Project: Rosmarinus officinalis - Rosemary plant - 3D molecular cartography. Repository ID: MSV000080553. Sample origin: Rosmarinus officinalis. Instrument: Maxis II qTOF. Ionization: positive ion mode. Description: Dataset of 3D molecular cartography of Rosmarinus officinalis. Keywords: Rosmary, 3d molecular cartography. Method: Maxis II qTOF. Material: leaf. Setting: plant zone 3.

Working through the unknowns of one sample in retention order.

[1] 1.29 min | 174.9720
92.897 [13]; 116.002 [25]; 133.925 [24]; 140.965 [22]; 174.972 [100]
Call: Likely inorganic or metal-containing ion. Estimated probability 0.65.

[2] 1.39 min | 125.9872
84.961 [100] = CH3Cl2+ (C2H3N lost); 89.994 [7]; 102.978 [5]; 117.961 [5]; 123.994 [12]
Call: Ion formula probably C3H6Cl2N+. Estimated probability 0.87.

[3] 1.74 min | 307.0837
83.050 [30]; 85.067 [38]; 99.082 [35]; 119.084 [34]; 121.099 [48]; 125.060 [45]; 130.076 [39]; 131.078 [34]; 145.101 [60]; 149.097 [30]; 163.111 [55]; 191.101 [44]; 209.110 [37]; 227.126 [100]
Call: Ion formula probably C12H19O7S+.

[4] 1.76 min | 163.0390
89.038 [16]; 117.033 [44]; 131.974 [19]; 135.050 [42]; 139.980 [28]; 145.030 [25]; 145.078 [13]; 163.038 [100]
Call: Likely formula C9H6O3 ([M+H]+, ion C9H7O3+).

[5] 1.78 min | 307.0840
98.971 [8]; 105.075 [22]; 119.084 [6] = C9H11+; 131.087 [30]; 135.117 [8] = C10H15+; 145.104 [17] = C8H17S+; 149.092 [6]; 155.074 [9]; 163.109 [9]; 167.102 [10]; 191.103 [44]; 209.117 [100] = C12H17O3+ (H2O4S lost); 227.128 [40] = C12H19O4+ (SO3 lost)
Call: Ion formula probably C12H19O7S+. A better scan would help confirm this. Estimated probability 0.75.
Possible structures for C12H18O7S [M+H]+ (probability): Sulfo jasmonate, O=C(O)CC1CCC(=O)C1CC=CCCOS(=O)(=O)O, p=0.10; other, p=0.90

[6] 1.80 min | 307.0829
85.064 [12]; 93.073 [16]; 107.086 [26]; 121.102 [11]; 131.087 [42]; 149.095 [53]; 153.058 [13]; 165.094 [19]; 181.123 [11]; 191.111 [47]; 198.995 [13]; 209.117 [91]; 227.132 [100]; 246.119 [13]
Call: The ion is C12H19O7S+. A better scan would help confirm this.

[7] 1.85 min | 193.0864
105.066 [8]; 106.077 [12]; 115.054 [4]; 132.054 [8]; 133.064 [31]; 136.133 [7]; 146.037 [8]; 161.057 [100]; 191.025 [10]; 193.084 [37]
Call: The ion is C11H13O3+. A better scan would help confirm this. Some main peaks are unassigned, so the spectrum may be mixed.

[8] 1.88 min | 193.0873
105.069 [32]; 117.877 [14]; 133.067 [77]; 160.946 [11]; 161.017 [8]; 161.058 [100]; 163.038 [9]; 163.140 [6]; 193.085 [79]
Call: Mass differences fit C2H4O2 to 133.067. No formula scored well. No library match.

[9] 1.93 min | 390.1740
127.040 [11] = C6H7O3+; 145.049 [6] = C6H9O4+; 151.075 [6] = C9H11O2+; 161.059 [50] = C10H9O2+; 180.085 [14]; 193.086 [100] = C11H13O3+; 211.105 [11]; 219.063 [6]; 288.300 [3]
Call: [M+NH4]+ of C17H24O9; probably Syringin, COc1cc(C=CCO)cc(OC)c1OC1OC(CO)C(O)C(O)C1O or a near isomer. Likely class: Organooxygen compounds. Estimated probability 0.81.
Possible structures for C17H24O9 [M+NH4]+ (probability): Syringin, COc1cc(C=CCO)cc(OC)c1OC1OC(CO)C(O)C(O)C1O, p=0.81; Isosyringin, COc1cc(C=CCOC2OC(CO)C(O)C(O)C2O)cc(OC)c1O, p=0.03; other, p=0.16

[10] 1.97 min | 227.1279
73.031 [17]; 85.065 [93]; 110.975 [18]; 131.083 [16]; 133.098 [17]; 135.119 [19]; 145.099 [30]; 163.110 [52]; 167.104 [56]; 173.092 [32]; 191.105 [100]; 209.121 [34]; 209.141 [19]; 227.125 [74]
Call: Mass differences fit 2 H2O to 191.105. By mass alone: 85.065 C5H9O+. No formula scored well. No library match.

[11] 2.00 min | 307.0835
71.046 [8]; 85.065 [37] = C5H9O+; 93.069 [17] = C7H9+; 107.084 [10]; 121.065 [14] = C8H9O+; 131.085 [48] = C10H11+; 145.097 [12]; 149.073 [12]; 149.096 [51] = C10H13O+; 163.120 [17]; 191.108 [51]; 209.117 [71] = C12H17O3+ (H2O4S lost); 227.129 [100]; 307.082 [14] = precursor
Call: Likely formula C12H18O7S ([M+H]+, ion C12H19O7S+). A better scan would help confirm this. Estimated probability 0.89.

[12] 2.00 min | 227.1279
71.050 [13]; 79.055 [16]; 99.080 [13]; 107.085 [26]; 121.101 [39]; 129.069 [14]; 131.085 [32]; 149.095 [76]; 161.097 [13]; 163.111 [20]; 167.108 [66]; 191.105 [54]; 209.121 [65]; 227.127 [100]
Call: The ion is C12H19O4+. A better scan would help confirm this.

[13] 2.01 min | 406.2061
119.084 [4] = C9H11+; 131.080 [5]; 139.071 [6]; 145.102 [7]; 147.111 [6]; 149.097 [12]; 163.106 [10]; 167.107 [8] = C10H15O2+; 191.099 [4]; 209.118 [13] = C15H15N+•; 227.130 [100] = C15H17NO+•; 228.135 [5]; 343.855 [5]
Call: The ion is C18H32NO9+. A better scan would help confirm this. Estimated probability 0.96.

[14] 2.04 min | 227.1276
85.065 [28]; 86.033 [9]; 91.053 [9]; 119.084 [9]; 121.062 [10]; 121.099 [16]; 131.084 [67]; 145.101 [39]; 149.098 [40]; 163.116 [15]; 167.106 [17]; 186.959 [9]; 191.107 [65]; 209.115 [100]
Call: Mass differences fit 2 H2O to 191.107, C2H4O2 to 167.106. By mass alone: 119.084 C9H11+, 85.065 C5H9O+. No formula scored well. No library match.

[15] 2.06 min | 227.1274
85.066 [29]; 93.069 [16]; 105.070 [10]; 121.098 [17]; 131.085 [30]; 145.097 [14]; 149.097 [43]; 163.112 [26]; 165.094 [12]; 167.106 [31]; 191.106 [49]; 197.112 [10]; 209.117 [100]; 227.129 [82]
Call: Mass differences fit H2O to 209.117, 2 H2O to 191.106, C2H4O2 to 167.106. By mass alone: 105.070 C8H9+. No formula scored well. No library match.

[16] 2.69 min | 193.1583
99.080 [46] = C6H11O+ (C7H10 lost); 105.071 [10]; 109.101 [14] = C8H13+ (C5H8O lost); 123.114 [5]; 133.066 [7]; 133.125 [5]; 133.925 [4]; 135.114 [12]; 137.097 [6]; 150.016 [4]; 161.060 [8]; 165.165 [6]; 175.153 [3]; 193.157 [100] = precursor
Call: Likely formula C13H20O ([M+H]+, ion C13H21O+). A better scan would help confirm this. Estimated probability 0.70.
Possible structures for C13H20O [M+H]+ (probability): Ionone, CC(=O)C=CC1C(C)=CCCC1(C)C, p=0.12; pseudoionone, CC(=O)C=CC=C(C)CCC=C(C)C, p=0.12; Edulan II, CC1CC=C2C(C)(C)CC=CC2(C)O1, p=0.03; other, p=0.73

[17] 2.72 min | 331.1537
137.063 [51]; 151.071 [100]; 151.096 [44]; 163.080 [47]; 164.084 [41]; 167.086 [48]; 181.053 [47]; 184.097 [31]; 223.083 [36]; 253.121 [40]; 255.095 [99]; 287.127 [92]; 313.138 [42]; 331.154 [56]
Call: Likely formula C19H22O5 ([M+H]+, ion C19H23O5+). Some main peaks are unassigned, so the spectrum may be mixed.

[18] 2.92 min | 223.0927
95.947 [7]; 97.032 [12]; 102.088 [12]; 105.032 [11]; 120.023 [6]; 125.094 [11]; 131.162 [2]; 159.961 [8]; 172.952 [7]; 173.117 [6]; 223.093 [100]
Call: Ion formula probably C10H16NaO4+. A better scan would help confirm this.

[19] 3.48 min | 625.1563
177.055 [11] = C10H9O3+; 242.054 [3]; 287.055 [100] = C15H11O6+; 302.034 [14]; 317.062 [33]; 318.060 [3]; 321.092 [4]
Call: Tentatively COc1cc(C=CC(=O)OCC2OC(Oc3cc(O)c4c(=O)cc(-c5ccc(O)c(O)c5)oc4c3)C(O)C(O)C2O)ccc1O or a related isomer (C31H28O14, [M+H]+). Likely class: Flavonoids. Estimated probability 0.52.

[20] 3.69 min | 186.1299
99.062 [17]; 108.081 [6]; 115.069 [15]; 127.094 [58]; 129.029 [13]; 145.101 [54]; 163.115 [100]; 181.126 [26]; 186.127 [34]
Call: By mass alone: 108.081 C7H10N+. No formula scored well. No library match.

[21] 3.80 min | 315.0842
89.040 [11]; 117.031 [6]; 135.046 [10]; 145.023 [2]; 153.051 [8]; 163.039 [100] = C9H7O3+; 163.074 [8] = C10H11O2+; 173.023 [8]; 177.053 [7]; 244.075 [6]; 269.078 [6]; 297.075 [16] = C17H13O5+ (H2O lost); 311.717 [3]; 315.088 [10] = precursor
Call: Ion formula probably C17H15O6+. A better scan would help confirm this. Estimated probability 0.67.
Possible structures for C17H14O6 [M+H]+ (probability): 3,4-Dihydroxycinnamoyl-(Z)-2-(3,4-dihydroxyphenyl)ethenol, O=C(C=Cc1ccc(O)c(O)c1)OC=Cc1ccc(O)c(O)c1, p=0.17; O=C(C=Cc1ccc(O)c(O)c1)Cc1ccc(O)cc1C(=O)O, p=0.04; other, p=0.79

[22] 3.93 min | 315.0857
89.042 [6]; 123.040 [8]; 135.042 [7]; 145.028 [3]; 161.060 [11] = C10H9O2+; 162.874 [4]; 163.039 [100] = C9H7O3+; 163.204 [2]; 187.043 [4]; 205.045 [11]; 315.081 [19]
Call: Likely formula C17H14O6 ([M+H]+, ion C17H15O6+). A better scan would help confirm this. Estimated probability 0.75.
Possible structures for C17H14O6 [M+H]+ (probability): 3,4-Dihydroxycinnamoyl-(Z)-2-(3,4-dihydroxyphenyl)ethenol, O=C(C=Cc1ccc(O)c(O)c1)OC=Cc1ccc(O)c(O)c1, p=0.25; O=C(C=Cc1ccc(O)c(O)c1)Cc1ccc(O)cc1C(=O)O, p=0.05; O=C(C=Cc1ccc(O)c(O)c1)OC=Cc1cc(O)cc(O)c1, p=0.03; other, p=0.67

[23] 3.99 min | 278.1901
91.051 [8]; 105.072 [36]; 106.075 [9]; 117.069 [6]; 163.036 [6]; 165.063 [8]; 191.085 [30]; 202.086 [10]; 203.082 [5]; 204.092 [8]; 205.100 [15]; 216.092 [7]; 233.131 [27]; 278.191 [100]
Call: The ion is C20H24N+.

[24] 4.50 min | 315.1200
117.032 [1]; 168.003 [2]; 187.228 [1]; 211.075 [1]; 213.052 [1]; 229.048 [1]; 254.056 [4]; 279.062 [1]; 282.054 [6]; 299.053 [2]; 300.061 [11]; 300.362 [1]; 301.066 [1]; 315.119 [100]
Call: The ion is C16H20NaO5+. Another ion of the same compound would help confirm this.

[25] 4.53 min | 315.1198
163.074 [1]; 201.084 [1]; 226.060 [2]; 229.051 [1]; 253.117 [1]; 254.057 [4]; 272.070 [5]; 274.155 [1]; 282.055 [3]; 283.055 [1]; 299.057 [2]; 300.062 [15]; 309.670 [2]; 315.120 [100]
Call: The ion is C16H20NaO5+. Another ion of the same compound would help confirm this.

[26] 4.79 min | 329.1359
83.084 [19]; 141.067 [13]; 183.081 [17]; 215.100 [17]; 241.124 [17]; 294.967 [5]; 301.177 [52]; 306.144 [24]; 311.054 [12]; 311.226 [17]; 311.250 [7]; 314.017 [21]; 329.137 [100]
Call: The ion is C17H22NaO5+. Another ion of the same compound would help confirm this.

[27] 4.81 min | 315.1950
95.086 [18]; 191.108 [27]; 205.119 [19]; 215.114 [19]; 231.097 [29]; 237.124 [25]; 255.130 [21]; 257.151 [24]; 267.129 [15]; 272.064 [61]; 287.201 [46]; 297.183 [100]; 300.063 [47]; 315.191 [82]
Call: The ion is C20H27O3+.

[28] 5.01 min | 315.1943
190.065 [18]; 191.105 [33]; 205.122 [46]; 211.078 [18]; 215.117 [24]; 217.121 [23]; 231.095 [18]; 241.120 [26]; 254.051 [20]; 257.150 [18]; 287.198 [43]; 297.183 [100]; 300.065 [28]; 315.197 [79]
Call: Mass differences fit H2O to 297.183, CO to 287.198. Candidate ion formulas, none certain: C20H27O3+ (39% of fragment height). Under C20H27O3+: main product ions: 297.183 C20H25O2+, 287.198 C19H27O2+, 217.121 C14H17O2+, 205.122 C13H17O2+, 191.105 C12H15O2+. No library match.

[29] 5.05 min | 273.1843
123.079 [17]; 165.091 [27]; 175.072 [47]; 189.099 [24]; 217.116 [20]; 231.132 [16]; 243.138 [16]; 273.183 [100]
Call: Ion formula probably C18H25O2+. A better scan would help confirm this.
